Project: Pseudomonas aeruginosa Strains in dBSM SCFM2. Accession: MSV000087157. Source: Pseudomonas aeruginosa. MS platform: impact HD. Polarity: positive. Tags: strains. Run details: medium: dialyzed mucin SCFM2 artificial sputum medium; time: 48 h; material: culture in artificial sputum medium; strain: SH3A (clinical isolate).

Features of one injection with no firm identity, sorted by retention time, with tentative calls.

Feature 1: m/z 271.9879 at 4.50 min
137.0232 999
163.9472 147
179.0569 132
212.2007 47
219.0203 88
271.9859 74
Tentative composition C11H8Cl2NO3+. Confidence 0.57.

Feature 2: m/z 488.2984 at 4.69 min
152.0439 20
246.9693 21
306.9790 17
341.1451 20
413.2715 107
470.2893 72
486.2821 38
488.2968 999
Composition C26H43NNaO6+; not identified further.

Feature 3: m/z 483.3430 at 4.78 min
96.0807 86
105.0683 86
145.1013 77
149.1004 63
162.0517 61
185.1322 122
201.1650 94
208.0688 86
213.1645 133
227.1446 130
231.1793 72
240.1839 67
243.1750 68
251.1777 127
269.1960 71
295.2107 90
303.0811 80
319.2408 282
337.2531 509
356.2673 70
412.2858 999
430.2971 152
Fragment formulas: 337.2531 C24H33O+, 319.2408 C24H31+, 185.1322 C14H17+. Tentatively glycocholic acid, CC(CCC(=O)NCC(=O)O)C1CCC2C3C(O)CC4CC(O)CCC4(C)C3CC(O)C12C (C26H43NO6, [M+NH4]+).
